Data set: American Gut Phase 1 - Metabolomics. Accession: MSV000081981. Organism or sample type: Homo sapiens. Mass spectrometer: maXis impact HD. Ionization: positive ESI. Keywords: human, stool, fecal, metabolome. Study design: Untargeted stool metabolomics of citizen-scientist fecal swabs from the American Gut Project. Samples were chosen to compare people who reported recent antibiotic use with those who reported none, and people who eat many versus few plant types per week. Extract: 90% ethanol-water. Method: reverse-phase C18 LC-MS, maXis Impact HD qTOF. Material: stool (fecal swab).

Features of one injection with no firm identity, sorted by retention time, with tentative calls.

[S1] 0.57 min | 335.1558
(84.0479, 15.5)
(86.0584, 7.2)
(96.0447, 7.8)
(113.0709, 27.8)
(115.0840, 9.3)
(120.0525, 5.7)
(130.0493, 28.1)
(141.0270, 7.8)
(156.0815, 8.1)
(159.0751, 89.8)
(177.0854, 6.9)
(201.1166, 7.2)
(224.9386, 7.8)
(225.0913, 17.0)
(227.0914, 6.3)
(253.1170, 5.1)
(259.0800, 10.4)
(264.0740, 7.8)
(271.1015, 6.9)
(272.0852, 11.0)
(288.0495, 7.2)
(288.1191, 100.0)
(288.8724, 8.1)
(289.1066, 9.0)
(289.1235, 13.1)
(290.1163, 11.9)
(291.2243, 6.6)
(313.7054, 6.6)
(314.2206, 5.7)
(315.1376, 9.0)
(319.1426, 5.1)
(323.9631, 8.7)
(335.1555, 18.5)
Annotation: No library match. No formula scored well. Small ions: 156.0815 C11H10N+, 130.0493 C5H8NO3+, 113.0709 C5H9N2O+, 96.0447 C5H6NO+.

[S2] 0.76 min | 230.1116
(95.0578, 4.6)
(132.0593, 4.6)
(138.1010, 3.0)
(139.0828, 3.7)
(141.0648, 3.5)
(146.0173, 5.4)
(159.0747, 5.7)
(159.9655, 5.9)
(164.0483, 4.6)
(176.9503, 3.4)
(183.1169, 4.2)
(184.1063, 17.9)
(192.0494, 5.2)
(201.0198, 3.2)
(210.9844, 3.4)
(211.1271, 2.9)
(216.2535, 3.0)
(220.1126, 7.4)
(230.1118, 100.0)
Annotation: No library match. No formula scored well. Precursor loses CH2O2 to 184.1063. Small ions: 141.0648 C6H9N2O2+.

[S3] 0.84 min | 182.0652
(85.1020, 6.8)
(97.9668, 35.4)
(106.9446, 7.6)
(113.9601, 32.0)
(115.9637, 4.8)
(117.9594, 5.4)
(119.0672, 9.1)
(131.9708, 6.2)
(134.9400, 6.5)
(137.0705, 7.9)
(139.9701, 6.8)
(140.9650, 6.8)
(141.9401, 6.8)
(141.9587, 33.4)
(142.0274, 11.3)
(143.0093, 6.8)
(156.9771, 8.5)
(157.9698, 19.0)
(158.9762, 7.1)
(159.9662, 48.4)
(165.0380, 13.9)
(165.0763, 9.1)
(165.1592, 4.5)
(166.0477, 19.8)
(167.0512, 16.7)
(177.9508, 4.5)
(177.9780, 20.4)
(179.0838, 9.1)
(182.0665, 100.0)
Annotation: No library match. No formula scored well. Precursor loses NH3 to 165.0380.

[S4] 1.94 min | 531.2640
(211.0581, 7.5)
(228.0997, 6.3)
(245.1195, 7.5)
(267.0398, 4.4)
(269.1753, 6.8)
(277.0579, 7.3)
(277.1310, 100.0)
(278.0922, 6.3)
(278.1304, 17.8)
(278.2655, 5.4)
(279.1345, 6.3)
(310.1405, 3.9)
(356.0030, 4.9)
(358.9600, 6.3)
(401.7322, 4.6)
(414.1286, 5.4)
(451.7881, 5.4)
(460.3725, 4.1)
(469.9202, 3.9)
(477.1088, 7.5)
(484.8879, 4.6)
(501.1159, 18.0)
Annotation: C22H36N8NaO6+; most likely C11H18N4O3 as [2M+Na]+. No structure assigned. Another ion of the same compound would help confirm this.
Assigned peaks: 277.1310: C16H18N2NaO+

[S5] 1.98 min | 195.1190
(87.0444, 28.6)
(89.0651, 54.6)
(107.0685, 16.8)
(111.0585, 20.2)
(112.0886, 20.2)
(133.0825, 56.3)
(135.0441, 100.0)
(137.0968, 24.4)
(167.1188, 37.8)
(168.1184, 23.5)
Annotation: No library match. No formula scored well.

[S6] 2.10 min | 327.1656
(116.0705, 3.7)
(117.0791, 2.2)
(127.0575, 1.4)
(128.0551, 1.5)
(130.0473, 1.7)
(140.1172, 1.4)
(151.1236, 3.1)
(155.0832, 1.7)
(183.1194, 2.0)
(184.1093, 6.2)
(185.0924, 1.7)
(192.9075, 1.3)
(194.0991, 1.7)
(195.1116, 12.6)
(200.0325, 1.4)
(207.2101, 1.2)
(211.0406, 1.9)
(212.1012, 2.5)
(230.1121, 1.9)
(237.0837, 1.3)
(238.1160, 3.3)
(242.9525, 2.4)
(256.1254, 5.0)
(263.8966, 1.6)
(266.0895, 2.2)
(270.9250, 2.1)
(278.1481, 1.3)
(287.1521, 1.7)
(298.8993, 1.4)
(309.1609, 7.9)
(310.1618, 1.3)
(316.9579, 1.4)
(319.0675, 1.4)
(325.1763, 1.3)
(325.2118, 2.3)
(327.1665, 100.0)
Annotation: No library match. No formula scored well. Small ions: 151.1236 C9H15N2+, 140.1172 C7H14N3+, 116.0705 C5H10NO2+.

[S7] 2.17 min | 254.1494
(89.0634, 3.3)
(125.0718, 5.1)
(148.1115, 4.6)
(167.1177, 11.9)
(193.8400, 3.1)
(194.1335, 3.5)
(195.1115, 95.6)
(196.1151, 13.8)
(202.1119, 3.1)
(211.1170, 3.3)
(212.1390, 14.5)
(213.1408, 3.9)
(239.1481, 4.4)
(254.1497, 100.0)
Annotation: Tentative composition C12H20N3O3+. A better scan would help confirm this.
Assigned peaks: 148.1115: C10H14N+; 167.1177: C9H15N2O+ (C3H5NO2 lost); 195.1115: C10H15N2O2+ (C2H5NO lost); 212.1390: C10H18N3O2+ (C2H2O lost); 254.1497: C12H20N3O3+ precursor

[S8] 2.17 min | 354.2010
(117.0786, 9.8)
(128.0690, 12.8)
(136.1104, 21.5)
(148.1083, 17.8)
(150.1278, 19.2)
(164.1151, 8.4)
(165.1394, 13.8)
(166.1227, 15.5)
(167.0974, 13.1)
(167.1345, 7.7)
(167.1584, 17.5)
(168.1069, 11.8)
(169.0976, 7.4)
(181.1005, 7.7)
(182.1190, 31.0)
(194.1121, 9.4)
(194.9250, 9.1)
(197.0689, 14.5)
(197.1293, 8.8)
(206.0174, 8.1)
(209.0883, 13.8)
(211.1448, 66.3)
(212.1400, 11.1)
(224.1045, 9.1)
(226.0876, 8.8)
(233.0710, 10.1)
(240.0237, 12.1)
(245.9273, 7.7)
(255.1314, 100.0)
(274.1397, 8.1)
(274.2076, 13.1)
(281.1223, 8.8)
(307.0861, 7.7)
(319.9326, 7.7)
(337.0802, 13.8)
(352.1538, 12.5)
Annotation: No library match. No formula scored well. Small ions: 166.1227 C10H16NO+, 150.1278 C10H16N+.

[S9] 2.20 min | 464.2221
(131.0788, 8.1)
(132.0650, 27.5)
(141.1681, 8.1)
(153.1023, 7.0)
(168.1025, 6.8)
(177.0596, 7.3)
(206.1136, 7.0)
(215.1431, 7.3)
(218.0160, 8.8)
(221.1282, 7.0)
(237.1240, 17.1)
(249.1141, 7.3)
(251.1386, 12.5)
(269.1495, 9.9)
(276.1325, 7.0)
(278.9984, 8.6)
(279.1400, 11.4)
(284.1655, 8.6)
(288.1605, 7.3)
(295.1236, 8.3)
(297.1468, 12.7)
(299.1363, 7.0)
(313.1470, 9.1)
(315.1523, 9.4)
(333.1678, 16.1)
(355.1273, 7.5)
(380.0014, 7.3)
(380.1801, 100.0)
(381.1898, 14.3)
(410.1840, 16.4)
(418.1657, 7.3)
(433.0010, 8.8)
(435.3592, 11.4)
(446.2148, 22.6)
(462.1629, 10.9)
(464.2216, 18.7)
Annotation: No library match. No formula scored well. Small ions: 168.1025 C9H14NO2+, 153.1023 C8H13N2O+, 132.0650 C5H10NO3+.

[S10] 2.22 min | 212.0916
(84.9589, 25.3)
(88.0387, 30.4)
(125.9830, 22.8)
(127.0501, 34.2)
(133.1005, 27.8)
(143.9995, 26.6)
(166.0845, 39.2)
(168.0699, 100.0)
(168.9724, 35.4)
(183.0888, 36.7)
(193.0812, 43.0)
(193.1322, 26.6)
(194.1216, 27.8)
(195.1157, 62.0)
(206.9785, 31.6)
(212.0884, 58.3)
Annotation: Tentative composition C10H14NO4+. Another ion of the same compound would help confirm this.

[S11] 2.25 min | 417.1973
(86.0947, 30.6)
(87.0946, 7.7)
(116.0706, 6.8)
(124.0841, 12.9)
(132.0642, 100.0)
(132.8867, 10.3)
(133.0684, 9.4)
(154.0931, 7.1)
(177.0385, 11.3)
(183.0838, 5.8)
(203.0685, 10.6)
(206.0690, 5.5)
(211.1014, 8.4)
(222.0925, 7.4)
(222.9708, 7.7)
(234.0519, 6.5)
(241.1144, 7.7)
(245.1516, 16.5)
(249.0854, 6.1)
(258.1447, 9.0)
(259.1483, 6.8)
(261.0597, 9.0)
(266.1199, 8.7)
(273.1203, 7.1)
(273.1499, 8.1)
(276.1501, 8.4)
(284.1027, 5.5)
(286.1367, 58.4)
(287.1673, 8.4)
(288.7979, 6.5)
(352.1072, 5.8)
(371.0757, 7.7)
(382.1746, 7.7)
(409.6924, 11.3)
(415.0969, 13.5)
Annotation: Tentative composition C17H29N4O8+.
Structure candidates for C17H28N4O8 [M+H]+, most likely first: CCC(C)C(NC(=O)C(CC(=O)O)NC(=O)CN)C(=O)N1CC(O)CC1C(=O)O (in silico) (11%); CCC(C)C(NC=O)C(=O)NCC(=O)NC(CO)C(=O)N1CC(O)CC1C(=O)O (in silico) (3%); something else (86%)
Assigned peaks: 116.0706: C5H10NO2+; 177.0385: C6H9O6+; 203.0685: C10H9N3O2+•; 241.1144: C6H17N4O6+; 258.1447: C11H20N3O4+; 261.0597: C10H13O8+; 284.1027: C15H14N3O3+

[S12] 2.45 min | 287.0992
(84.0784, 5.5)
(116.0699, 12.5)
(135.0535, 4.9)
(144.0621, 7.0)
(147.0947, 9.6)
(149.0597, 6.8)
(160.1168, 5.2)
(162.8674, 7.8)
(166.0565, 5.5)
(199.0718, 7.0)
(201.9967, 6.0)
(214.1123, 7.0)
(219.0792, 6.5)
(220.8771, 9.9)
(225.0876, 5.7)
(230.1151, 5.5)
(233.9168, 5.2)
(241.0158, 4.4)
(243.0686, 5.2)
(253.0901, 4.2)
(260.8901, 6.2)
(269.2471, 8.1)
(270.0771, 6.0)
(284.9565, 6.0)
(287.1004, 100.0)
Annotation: Tentative composition C13H16N2NaO4+. A better scan would help confirm this.

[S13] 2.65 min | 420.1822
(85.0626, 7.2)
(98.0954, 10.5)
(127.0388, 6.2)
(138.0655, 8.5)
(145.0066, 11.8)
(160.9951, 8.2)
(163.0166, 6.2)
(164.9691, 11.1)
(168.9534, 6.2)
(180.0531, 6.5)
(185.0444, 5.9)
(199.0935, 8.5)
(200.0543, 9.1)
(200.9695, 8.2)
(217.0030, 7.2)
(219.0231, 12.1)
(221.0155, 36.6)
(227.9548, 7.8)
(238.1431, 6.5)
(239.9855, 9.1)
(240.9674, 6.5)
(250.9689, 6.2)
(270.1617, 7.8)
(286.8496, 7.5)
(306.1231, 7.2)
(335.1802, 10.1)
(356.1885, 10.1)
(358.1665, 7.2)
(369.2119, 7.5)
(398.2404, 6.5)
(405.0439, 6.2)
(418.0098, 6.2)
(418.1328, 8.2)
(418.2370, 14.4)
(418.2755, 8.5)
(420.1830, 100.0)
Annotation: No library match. No formula scored well. Small ions: 138.0655 C6H8N3O+, 98.0954 C6H12N+.

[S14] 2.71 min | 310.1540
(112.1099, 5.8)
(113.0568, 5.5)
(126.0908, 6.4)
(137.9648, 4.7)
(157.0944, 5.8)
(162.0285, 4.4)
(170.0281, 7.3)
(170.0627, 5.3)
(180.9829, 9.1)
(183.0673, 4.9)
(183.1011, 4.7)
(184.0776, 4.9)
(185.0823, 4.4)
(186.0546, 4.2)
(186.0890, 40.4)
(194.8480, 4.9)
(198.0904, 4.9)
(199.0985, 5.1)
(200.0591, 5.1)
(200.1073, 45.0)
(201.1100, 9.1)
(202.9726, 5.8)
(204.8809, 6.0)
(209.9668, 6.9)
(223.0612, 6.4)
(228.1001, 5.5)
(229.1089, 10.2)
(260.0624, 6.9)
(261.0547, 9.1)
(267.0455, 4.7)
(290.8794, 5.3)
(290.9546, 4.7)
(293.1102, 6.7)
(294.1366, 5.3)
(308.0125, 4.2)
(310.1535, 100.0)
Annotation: C18H20N3O2+; most likely C18H19N3O2 as [M+H]+. No structure assigned.

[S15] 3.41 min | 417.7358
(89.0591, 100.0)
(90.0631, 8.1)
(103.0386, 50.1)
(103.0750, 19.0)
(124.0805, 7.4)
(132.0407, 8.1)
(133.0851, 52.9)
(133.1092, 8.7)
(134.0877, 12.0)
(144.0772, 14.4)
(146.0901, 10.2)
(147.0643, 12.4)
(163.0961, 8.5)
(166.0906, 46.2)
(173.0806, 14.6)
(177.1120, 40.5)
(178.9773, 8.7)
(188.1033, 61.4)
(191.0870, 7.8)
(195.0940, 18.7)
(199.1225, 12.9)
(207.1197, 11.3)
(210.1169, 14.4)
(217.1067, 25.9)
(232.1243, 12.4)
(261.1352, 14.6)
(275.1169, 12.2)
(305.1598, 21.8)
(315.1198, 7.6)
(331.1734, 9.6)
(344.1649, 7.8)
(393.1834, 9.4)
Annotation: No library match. No formula scored well. Small ions: 103.0386 C4H7O3+, 89.0591 C4H9O2+. Possible markers: 89.0591 (polyethylene glycol unit).

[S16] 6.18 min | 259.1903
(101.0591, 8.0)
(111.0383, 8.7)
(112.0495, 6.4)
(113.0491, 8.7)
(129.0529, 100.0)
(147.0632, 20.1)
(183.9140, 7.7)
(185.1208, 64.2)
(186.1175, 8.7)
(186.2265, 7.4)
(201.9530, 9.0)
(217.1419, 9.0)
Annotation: Tentative composition C14H27O4+. The call may need more than this one scan. Some main peaks are unassigned, so the spectrum may be mixed.
